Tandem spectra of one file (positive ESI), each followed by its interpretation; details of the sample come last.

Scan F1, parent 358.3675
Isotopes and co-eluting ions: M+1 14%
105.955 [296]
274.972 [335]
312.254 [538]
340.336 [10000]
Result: Tentative composition C22H48NO2+. RT 69.0 min. Energy setting: 35.

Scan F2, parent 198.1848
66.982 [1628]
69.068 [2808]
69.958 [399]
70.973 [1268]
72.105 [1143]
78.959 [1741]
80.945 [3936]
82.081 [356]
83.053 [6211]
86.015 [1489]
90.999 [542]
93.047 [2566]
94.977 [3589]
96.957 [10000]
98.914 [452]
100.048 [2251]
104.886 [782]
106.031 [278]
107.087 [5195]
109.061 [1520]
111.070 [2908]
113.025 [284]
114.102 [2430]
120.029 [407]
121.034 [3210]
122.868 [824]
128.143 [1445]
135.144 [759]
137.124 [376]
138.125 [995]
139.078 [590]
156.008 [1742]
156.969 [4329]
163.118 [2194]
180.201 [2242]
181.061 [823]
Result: Tentative composition C12H24NO+. Some main peaks are unassigned, so the spectrum may be mixed. RT 68.8 min. Energy setting: 35.

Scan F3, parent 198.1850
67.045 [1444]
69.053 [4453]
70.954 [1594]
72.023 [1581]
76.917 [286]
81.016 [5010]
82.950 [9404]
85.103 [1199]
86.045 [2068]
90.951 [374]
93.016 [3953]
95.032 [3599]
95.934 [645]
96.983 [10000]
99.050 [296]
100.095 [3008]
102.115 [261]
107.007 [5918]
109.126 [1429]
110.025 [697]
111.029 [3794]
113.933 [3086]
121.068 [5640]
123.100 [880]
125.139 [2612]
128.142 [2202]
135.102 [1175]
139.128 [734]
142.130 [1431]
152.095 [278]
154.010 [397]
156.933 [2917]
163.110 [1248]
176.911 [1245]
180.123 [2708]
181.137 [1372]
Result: Tentative composition C12H24NO+. Some main peaks are unassigned, so the spectrum may be mixed. RT 68.9 min. Energy setting: 35.

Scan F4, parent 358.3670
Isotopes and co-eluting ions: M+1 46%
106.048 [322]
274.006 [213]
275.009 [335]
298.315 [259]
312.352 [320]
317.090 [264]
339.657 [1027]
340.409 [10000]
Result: The ion is C22H48NO2+. A better scan would help confirm this. Some main peaks are unassigned, so the spectrum may be mixed. RT 69.1 min. Energy setting: 35.

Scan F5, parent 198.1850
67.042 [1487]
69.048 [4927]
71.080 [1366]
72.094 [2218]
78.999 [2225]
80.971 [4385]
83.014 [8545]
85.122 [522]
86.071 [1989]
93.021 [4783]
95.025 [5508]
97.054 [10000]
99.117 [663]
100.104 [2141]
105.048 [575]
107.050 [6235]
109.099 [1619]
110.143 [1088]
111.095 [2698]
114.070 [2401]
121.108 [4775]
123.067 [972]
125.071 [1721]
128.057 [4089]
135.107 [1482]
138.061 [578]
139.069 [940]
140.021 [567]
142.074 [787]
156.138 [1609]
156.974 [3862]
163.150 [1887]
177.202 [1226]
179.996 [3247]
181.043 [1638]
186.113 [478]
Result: Tentative composition C12H24NO+. Some main peaks are unassigned, so the spectrum may be mixed. RT 69.3 min. Energy setting: 35.

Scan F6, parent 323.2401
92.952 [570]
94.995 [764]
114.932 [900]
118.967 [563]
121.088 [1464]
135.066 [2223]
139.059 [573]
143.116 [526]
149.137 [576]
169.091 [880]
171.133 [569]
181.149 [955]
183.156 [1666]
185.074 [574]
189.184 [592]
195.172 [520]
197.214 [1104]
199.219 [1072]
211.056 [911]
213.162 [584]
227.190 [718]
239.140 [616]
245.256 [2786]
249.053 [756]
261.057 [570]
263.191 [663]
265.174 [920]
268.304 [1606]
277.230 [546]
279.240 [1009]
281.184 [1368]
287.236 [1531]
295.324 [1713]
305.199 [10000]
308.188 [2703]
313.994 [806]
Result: No annotation. RT 69.4 min. Energy setting: 35.

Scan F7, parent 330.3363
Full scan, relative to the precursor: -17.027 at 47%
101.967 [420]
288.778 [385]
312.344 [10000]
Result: Tentative composition C20H44NO2+. Some main peaks are unassigned, so the spectrum may be mixed. RT 69.0 min. Energy setting: 35.

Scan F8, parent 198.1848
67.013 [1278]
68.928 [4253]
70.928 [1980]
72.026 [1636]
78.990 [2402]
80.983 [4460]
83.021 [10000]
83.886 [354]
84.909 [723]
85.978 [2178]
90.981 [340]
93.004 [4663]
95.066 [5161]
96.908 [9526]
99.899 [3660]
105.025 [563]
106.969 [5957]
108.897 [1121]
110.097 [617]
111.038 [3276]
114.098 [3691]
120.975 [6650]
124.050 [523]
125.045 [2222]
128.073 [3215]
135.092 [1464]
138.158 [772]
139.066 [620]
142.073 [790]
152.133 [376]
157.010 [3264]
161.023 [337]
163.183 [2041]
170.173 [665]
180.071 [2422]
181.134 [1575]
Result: Tentative composition C12H24NO+. Some main peaks are unassigned, so the spectrum may be mixed. RT 69.2 min. Energy setting: 35.

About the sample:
Mass spectrometer: LTQ-FT (Thermo Fisher Scientific)
Run details: blank injection
Title: LC-MS analysis of parsley
